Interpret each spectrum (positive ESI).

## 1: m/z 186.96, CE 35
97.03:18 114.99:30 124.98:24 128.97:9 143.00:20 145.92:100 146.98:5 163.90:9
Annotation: Reads as inorganic or metal-containing ion. This scan alone may not settle the call. RT = 2.3 min

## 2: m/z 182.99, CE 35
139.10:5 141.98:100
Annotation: Reads as inorganic or metal-containing ion. This scan alone may not settle the call. RT = 2.3 min

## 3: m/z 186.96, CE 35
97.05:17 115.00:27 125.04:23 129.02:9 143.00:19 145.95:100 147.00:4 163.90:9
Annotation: Reads as inorganic or metal-containing ion. This scan alone may not settle the call. RT = 2.3 min

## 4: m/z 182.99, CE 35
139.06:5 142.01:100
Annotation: Reads as inorganic or metal-containing ion. This scan alone may not settle the call. RT = 2.3 min

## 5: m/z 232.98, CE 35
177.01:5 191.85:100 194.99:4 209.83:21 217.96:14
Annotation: Reads as inorganic or metal-containing ion. RT = 2.3 min

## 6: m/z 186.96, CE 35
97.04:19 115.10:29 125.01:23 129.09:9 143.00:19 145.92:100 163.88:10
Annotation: Reads as inorganic or metal-containing ion. This scan alone may not settle the call. RT = 2.3 min

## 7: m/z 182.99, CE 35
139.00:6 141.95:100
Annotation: Reads as inorganic or metal-containing ion. RT = 2.4 min

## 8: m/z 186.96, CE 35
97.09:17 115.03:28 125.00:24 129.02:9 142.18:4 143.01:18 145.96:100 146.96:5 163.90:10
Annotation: Reads as inorganic or metal-containing ion. This scan alone may not settle the call. RT = 2.4 min

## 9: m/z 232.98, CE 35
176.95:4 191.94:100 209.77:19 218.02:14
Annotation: Reads as inorganic or metal-containing ion. This scan alone may not settle the call. RT = 2.4 min

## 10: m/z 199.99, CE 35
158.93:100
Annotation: Reads as inorganic or metal-containing ion. RT = 2.4 min

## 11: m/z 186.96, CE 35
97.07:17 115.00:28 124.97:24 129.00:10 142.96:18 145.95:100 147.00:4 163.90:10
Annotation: Reads as inorganic or metal-containing ion. This scan alone may not settle the call. RT = 2.4 min

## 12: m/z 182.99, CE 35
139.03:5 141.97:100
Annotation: Reads as inorganic or metal-containing ion. This scan alone may not settle the call. RT = 2.4 min

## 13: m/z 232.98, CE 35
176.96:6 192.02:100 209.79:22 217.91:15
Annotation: Reads as inorganic or metal-containing ion. This scan alone may not settle the call. RT = 2.4 min

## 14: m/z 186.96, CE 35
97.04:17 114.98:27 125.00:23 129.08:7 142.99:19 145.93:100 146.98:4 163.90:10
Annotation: Reads as inorganic or metal-containing ion. This scan alone may not settle the call. RT = 2.5 min

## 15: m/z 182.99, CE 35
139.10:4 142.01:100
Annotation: Reads as inorganic or metal-containing ion. This scan alone may not settle the call. RT = 2.5 min

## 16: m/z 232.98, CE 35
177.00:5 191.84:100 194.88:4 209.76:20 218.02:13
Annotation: Reads as inorganic or metal-containing ion. This scan alone may not settle the call. RT = 2.5 min

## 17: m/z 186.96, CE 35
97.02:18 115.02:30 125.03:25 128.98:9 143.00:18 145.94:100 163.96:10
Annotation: Reads as inorganic or metal-containing ion. This scan alone may not settle the call. RT = 2.5 min

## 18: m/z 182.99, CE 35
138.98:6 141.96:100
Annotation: Reads as inorganic or metal-containing ion. RT = 2.5 min

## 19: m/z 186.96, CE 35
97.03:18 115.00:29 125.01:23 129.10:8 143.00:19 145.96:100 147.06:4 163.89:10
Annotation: Reads as inorganic or metal-containing ion. RT = 2.6 min

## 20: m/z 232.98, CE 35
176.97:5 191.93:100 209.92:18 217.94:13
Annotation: Reads as inorganic or metal-containing ion. This scan alone may not settle the call. RT = 2.6 min

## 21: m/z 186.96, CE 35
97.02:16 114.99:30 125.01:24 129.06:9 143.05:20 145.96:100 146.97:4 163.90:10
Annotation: Reads as inorganic or metal-containing ion. This scan alone may not settle the call. RT = 2.6 min

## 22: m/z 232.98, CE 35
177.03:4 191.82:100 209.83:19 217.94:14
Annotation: Reads as inorganic or metal-containing ion. RT = 2.6 min

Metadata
Listed for the study as a whole: Physcomitrium patens, blank sample
Instrument: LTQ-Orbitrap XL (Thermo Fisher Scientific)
Run details: tissue: gametophore; treatment: 18O treatment; strain: Gransden
Title: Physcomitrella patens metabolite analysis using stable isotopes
